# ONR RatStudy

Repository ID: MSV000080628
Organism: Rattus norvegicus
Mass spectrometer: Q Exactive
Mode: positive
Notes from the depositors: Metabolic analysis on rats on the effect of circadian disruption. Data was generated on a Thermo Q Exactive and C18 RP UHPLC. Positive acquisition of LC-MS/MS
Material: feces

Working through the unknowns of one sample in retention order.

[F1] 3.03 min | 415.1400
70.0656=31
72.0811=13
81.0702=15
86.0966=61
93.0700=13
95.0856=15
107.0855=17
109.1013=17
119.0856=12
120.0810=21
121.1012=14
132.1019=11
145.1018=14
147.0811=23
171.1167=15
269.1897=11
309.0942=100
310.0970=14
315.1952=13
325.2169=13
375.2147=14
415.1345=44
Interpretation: Low-mass fragments fit 171.1167 C13H15+, 145.1018 C11H13+, 121.1012 C9H13+, 120.0810 C8H10N+, 119.0856 C9H11+, 109.1013 C8H13+, 107.0855 C8H11+, 95.0856 C7H11+, 93.0700 C7H9+, 86.0966 C5H12N+, 81.0702 C6H9+, 72.0811 C4H10N+, 70.0656 C4H8N+. Often a marker: 120.0810 (phenylalanine immonium), 86.0966 (leucine or isoleucine immonium), 70.0656 (proline immonium); isomers are possible. No confident formula. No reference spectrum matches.

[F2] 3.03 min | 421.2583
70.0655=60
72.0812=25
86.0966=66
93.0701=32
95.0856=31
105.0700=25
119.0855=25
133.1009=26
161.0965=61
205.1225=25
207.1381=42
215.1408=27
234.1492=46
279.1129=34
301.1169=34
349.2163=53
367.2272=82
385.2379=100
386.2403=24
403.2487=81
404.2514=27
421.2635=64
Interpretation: Losses from the precursor: H2O to 403.2487, 2 H2O to 385.2379, 3 H2O to 367.2272. Low-mass fragments fit 133.1009 C10H13+, 119.0855 C9H11+, 105.0700 C8H9+, 95.0856 C7H11+, 93.0701 C7H9+, 86.0966 C5H12N+, 72.0812 C4H10N+, 70.0655 C4H8N+. Often a marker: 86.0966 (leucine or isoleucine immonium), 70.0655 (proline immonium); isomers are possible. Ranked ion formulas (unconfirmed): C25H33N4O2+, score 0.11. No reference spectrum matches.

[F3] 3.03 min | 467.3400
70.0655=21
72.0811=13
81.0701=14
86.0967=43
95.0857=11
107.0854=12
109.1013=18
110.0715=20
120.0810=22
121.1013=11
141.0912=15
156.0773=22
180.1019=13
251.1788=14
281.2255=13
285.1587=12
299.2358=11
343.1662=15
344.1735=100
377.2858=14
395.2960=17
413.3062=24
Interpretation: Low-mass fragments fit 121.1013 C9H13+, 120.0810 C8H10N+, 109.1013 C8H13+, 107.0854 C8H11+, 95.0857 C7H11+, 86.0967 C5H12N+, 81.0701 C6H9+, 72.0811 C4H10N+, 70.0655 C4H8N+. Often a marker: 120.0810 (phenylalanine immonium), 86.0967 (leucine or isoleucine immonium), 70.0655 (proline immonium); isomers are possible. No confident formula. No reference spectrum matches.

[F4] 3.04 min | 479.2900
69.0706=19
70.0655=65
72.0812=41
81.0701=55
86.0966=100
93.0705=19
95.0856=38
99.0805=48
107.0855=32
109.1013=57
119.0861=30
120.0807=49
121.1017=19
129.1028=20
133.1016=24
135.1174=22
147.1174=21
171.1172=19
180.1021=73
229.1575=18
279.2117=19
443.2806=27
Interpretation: Low-mass fragments fit 171.1172 C13H15+, 147.1174 C11H15+, 135.1174 C10H15+, 133.1016 C10H13+, 129.1028 C6H13N2O+, 121.1017 C9H13+, 120.0807 C8H10N+, 119.0861 C9H11+, 109.1013 C8H13+, 107.0855 C8H11+, 95.0856 C7H11+, 93.0705 C7H9+, 86.0966 C5H12N+, 81.0701 C6H9+, 72.0812 C4H10N+, 70.0655 C4H8N+, 69.0706 C5H9+. Often a marker: 120.0807 (phenylalanine immonium), 86.0966 (leucine or isoleucine immonium), 70.0655 (proline immonium); isomers are possible. Ranked ion formulas (unconfirmed): C29H39N2O4+, score 0.36. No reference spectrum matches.

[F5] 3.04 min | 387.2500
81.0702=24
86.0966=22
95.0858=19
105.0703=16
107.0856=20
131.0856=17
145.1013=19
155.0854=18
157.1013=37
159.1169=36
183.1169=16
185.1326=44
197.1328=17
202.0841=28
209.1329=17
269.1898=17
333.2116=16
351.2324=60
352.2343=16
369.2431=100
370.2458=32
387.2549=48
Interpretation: Low-mass fragments fit 159.1169 C12H15+, 157.1013 C12H13+, 155.0854 C12H11+, 145.1013 C11H13+, 131.0856 C10H11+, 107.0856 C8H11+, 105.0703 C8H9+, 95.0858 C7H11+, 86.0966 C5H12N+, 81.0702 C6H9+. Often a marker: 86.0966 (leucine or isoleucine immonium); isomers are possible. No confident formula. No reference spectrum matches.

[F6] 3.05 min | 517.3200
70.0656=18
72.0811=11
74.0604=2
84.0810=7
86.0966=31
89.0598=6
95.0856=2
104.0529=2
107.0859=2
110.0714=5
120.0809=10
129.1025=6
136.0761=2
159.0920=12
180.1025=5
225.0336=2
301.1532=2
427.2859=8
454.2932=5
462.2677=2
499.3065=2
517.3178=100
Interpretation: Low-mass fragments fit 159.0920 C10H11N2+, 136.0761 C8H10NO+, 120.0809 C8H10N+, 107.0859 C8H11+, 95.0856 C7H11+, 89.0598 C4H9O2+, 86.0966 C5H12N+, 84.0810 C5H10N+, 74.0604 C3H8NO+, 72.0811 C4H10N+, 70.0656 C4H8N+. Often a marker: 159.0920 (tryptophan immonium), 120.0809 (phenylalanine immonium), 89.0598 (polyethylene glycol unit); isomers are possible. No confident formula. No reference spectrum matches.

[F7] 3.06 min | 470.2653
55.0548=8 C4H7+
70.0655=3
83.0858=15 C6H11+
86.0966=9 C5H12N+
124.0756=4
126.0915=16 C7H12NO+
152.0707=5 C8H10NO2+
166.0864=29 C9H12NO2+
178.0860=7 C10H12NO2+
180.1019=13 C10H14NO2+
285.1597=6 C17H21N2O2+ (C9H15NO3 lost)
301.1541=17 C17H21N2O3+ (C9H15NO2 lost)
344.1721=3
345.1813=100 C19H25N2O4+ (C7H11NO lost)
346.1848=21
470.2653=84 C26H36N3O5+ precursor
Interpretation: Best ion formula, uncertain: C26H36N3O5+. May be an in-source fragment. Confidence 0.89.

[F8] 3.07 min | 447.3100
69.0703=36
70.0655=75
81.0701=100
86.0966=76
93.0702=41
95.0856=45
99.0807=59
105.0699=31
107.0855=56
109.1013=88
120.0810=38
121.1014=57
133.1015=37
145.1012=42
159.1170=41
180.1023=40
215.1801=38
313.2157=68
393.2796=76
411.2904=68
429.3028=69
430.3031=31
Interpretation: Losses from the precursor: 2 H2O to 411.2904, 3 H2O to 393.2796. Low-mass fragments fit 159.1170 C12H15+, 145.1012 C11H13+, 133.1015 C10H13+, 121.1014 C9H13+, 120.0810 C8H10N+, 109.1013 C8H13+, 107.0855 C8H11+, 105.0699 C8H9+, 95.0856 C7H11+, 93.0702 C7H9+, 86.0966 C5H12N+, 81.0701 C6H9+, 70.0655 C4H8N+, 69.0703 C5H9+. Often a marker: 120.0810 (phenylalanine immonium), 86.0966 (leucine or isoleucine immonium), 70.0655 (proline immonium); isomers are possible. No confident formula. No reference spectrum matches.

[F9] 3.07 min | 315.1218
105.0700=4
107.0492=12 C7H7O+
123.0441=15 C7H7O2+ (C11H12O3 lost)
133.0649=100 C9H9O+ (C9H10O4 lost)
134.0682=9
145.0650=6 C10H9O+ (C8H10O4 lost)
149.0599=5 C9H9O2+ (C9H10O3 lost)
165.0548=10 C9H9O3+ (C9H10O2 lost)
269.1898=3
279.1013=10 C18H15O3+ (2 H2O lost)
297.1117=17 C18H17O4+ (H2O lost)
298.1154=4
315.1216=4 C18H19O5+ precursor
Interpretation: Tentatively 6-Hydroxyenterolactone, O=C1OCC(Cc2cccc(O)c2)C1Cc1cc(O)ccc1O or a related isomer (C18H18O5, [M+H]+). Class: Furanoid lignans. Confidence 0.52.
Structure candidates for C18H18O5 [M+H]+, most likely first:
5-Hydroxyenterolactone, O=C1OCC(Cc2cccc(O)c2)C1Cc1cc(O)cc(O)c1 0.26
4'-Hydroxyenterolactone, O=C1OCC(Cc2ccc(O)c(O)c2)C1Cc1cccc(O)c1 0.10
4-Hydroxyenterolactone, O=C1OCC(Cc2cccc(O)c2)C1Cc1ccc(O)c(O)c1 0.08
6'-Hydroxyenterolactone, O=C1OCC(Cc2cc(O)ccc2O)C1Cc1cccc(O)c1 0.04
6-Hydroxyenterolactone, O=C1OCC(Cc2cccc(O)c2)C1Cc1cc(O)ccc1O 0.04
something else 0.48

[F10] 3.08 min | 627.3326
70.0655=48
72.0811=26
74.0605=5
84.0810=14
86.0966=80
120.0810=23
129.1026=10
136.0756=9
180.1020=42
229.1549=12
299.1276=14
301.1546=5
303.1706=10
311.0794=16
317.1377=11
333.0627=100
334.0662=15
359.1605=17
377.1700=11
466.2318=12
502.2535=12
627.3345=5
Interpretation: Low-mass fragments fit 129.1026 C6H13N2O+, 120.0810 C8H10N+, 86.0966 C5H12N+, 84.0810 C5H10N+, 72.0811 C4H10N+, 70.0655 C4H8N+. Often a marker: 120.0810 (phenylalanine immonium), 86.0966 (leucine or isoleucine immonium), 70.0655 (proline immonium); isomers are possible. No confident formula. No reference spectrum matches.

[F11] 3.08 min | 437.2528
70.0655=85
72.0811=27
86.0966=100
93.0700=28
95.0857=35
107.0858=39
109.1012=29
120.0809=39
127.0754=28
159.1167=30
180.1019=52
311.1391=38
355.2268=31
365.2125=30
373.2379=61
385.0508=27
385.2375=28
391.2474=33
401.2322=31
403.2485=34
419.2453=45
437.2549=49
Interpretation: Losses from the precursor: 2 H2O to 401.2322, CH2O2 to 391.2474, CH2O2 + H2O to 373.2379. Low-mass fragments fit 159.1167 C12H15+, 120.0809 C8H10N+, 109.1012 C8H13+, 107.0858 C8H11+, 95.0857 C7H11+, 93.0700 C7H9+, 86.0966 C5H12N+, 72.0811 C4H10N+, 70.0655 C4H8N+. Often a marker: 120.0809 (phenylalanine immonium), 86.0966 (leucine or isoleucine immonium), 70.0655 (proline immonium); isomers are possible. Ranked ion formulas (unconfirmed): C25H33N4O3+, score 0.11. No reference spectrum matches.

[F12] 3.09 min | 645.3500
86.0966=4 C5H12N+
333.0627=100
334.0655=72
335.0603=38
336.0620=5
Interpretation: Best ion formula, uncertain: C33H49N4O9+. A better scan would help confirm this. Confidence 0.70.

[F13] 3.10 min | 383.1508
86.0966=4
104.9617=8 H2NaO3S+
107.0857=4 C8H11+
126.0914=4
133.1013=6 C10H13+
145.1013=5 C11H13+
159.1172=6 C12H15+
180.1023=4
215.1797=22 C16H23+ (CH5NaO6S lost)
216.1832=5
237.1622=4
283.1667=100
284.1702=21
285.1826=11 C17H26NaO2+ (H2O4S lost)
301.1808=8
313.2165=4
319.1343=10 C16H24NaO3S+ (CH2O2 + H2O lost)
349.2007=4
349.2397=4
365.1398=83 C17H26NaO5S+ (H2O lost)
366.1432=18
383.1511=15 C17H28NaO6S+ precursor
Interpretation: Best ion formula, uncertain: C17H28NaO6S+. Confidence 0.64.

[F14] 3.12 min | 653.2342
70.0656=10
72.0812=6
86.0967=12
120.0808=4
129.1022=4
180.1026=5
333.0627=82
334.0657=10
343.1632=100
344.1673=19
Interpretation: Low-mass fragments fit 86.0967 C5H12N+, 72.0812 C4H10N+, 70.0656 C4H8N+. No confident formula. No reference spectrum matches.

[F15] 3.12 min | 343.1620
60.0449=40 C2H6NO+
81.0701=7 C6H9+
83.0857=5 C6H11+
86.0966=5 C5H12N+
93.0700=6 C7H9+
95.0856=7 C7H11+
107.0856=6 C8H11+
119.0855=5 C9H11+
121.1012=6 C9H13+
133.1013=11 C10H13+
145.1013=10 C11H13+ (C6H11N2NaO4 lost)
153.0908=11 C9H13O2+ (C8H11N2NaO2 lost)
159.1169=6 C12H15+ (C5H9N2NaO4 lost)
215.1797=32 C16H23+ (CHN2NaO4 lost)
216.1829=6
230.1393=5 C11H20NO4+ (C6H4NNa lost)
246.1106=5 C12H17NNaO3+ (C5H7NO lost)
282.2059=9
297.1563=7 C16H22N2NaO2+ (CH2O2 lost)
309.2060=5
315.1668=5 C16H24N2NaO3+ (CO lost)
343.1632=100 C17H24N2NaO4+ precursor
Interpretation: C17H24N2NaO4+; most likely C17H24N2O4 as [M+Na]+. No structure assigned. This ion alone may not settle the call. Confidence 0.86.

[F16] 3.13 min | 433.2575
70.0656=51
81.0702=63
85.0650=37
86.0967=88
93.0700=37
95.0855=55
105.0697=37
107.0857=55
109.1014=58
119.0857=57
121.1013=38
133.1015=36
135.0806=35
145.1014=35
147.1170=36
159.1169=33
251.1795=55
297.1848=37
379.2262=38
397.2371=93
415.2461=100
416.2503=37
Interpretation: Losses from the precursor: H2O to 415.2461, 2 H2O to 397.2371, 3 H2O to 379.2262. Low-mass fragments fit 159.1169 C12H15+, 147.1170 C11H15+, 145.1014 C11H13+, 133.1015 C10H13+, 121.1013 C9H13+, 119.0857 C9H11+, 109.1014 C8H13+, 107.0857 C8H11+, 105.0697 C8H9+, 95.0855 C7H11+, 93.0700 C7H9+, 86.0967 C5H12N+, 81.0702 C6H9+, 70.0656 C4H8N+. Often a marker: 86.0967 (leucine or isoleucine immonium), 70.0656 (proline immonium); isomers are possible. No confident formula. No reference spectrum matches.

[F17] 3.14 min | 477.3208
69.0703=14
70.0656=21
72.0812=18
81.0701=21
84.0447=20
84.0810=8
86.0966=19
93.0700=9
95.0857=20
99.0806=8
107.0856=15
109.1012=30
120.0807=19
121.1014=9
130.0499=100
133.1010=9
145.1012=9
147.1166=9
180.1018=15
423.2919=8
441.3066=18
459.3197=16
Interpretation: Low-mass fragments fit 147.1166 C11H15+, 145.1012 C11H13+, 133.1010 C10H13+, 130.0499 C5H8NO3+, 121.1014 C9H13+, 120.0807 C8H10N+, 109.1012 C8H13+, 107.0856 C8H11+, 95.0857 C7H11+, 93.0700 C7H9+, 86.0966 C5H12N+, 84.0810 C5H10N+, 84.0447 C4H6NO+, 81.0701 C6H9+, 72.0812 C4H10N+, 70.0656 C4H8N+, 69.0703 C5H9+. Often a marker: 120.0807 (phenylalanine immonium), 86.0966 (leucine or isoleucine immonium), 84.0447 (glutamate or glutamine fragment); isomers are possible. No confident formula. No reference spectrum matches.

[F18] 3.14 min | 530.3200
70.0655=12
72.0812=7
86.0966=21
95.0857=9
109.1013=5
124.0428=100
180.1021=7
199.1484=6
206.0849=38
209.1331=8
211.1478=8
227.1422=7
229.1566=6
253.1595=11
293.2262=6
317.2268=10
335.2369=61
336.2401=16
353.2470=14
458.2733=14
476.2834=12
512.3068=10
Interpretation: Low-mass fragments fit 109.1013 C8H13+, 95.0857 C7H11+, 86.0966 C5H12N+, 72.0812 C4H10N+, 70.0655 C4H8N+. Often a marker: 86.0966 (leucine or isoleucine immonium); isomers are possible. No confident formula. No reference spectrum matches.

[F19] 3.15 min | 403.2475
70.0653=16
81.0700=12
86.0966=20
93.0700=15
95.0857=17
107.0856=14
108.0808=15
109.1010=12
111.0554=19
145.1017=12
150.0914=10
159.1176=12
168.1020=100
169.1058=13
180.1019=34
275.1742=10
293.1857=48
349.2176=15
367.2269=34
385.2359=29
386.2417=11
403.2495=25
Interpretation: Losses from the precursor: H2O to 385.2359, 2 H2O to 367.2269, 3 H2O to 349.2176. Low-mass fragments fit 159.1176 C12H15+, 145.1017 C11H13+, 111.0554 C5H7N2O+, 109.1010 C8H13+, 108.0808 C7H10N+, 107.0856 C8H11+, 95.0857 C7H11+, 93.0700 C7H9+, 86.0966 C5H12N+, 81.0700 C6H9+, 70.0653 C4H8N+. Often a marker: 86.0966 (leucine or isoleucine immonium), 70.0653 (proline immonium); isomers are possible. No confident formula. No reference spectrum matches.

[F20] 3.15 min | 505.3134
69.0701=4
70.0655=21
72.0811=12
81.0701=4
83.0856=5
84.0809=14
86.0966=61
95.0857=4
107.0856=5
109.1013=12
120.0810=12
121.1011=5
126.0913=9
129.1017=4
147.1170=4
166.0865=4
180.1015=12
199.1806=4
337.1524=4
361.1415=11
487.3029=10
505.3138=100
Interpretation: Losses from the precursor: H2O to 487.3029. Low-mass fragments fit 147.1170 C11H15+, 121.1011 C9H13+, 120.0810 C8H10N+, 109.1013 C8H13+, 107.0856 C8H11+, 95.0857 C7H11+, 86.0966 C5H12N+, 84.0809 C5H10N+, 83.0856 C6H11+, 81.0701 C6H9+, 72.0811 C4H10N+, 70.0655 C4H8N+, 69.0701 C5H9+. Often a marker: 120.0810 (phenylalanine immonium), 86.0966 (leucine or isoleucine immonium), 84.0809 (lysine or pipecolate immonium); isomers are possible. Ranked ion formulas (unconfirmed): C24H45N2O9+, score 0.36. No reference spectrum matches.

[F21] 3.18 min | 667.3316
70.0656=100 C4H8N+
72.0812=43 C4H10N+
84.0445=9 C4H6NO+
84.0810=34 C5H10N+
86.0966=96 C5H12N+
88.0393=10 C3H6NO2+
102.0551=7 C4H8NO2+
104.0529=8
110.0714=8 C5H8N3+
120.0809=63 C8H10N+
127.0858=7 C6H11N2O+
129.1024=24 C6H13N2O+
136.0759=9 C8H10NO+
148.0730=9 C7H11NNaO+
159.0915=8 C10H11N2+
180.1021=25 C10H14NO2+
202.0840=18 C10H13NNaO2+
245.1271=8 C12H18N2NaO2+
301.1527=9
345.1426=30
649.3178=17 C33H46N4NaO8+ (H2O lost)
667.3337=36 C33H48N4NaO9+ precursor
Interpretation: C33H48N4NaO9+; most likely C33H48N4O9 as [M+Na]+. No structure assigned. A better scan would help confirm this. Confidence 0.72.

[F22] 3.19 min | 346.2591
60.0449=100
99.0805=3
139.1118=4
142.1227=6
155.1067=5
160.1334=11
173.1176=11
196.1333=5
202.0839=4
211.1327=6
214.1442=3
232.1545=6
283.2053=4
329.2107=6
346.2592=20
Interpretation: Low-mass fragments fit 60.0449 C2H6NO+. Ranked ion formulas (unconfirmed): C18H36NO5+, score 0.42. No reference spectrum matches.
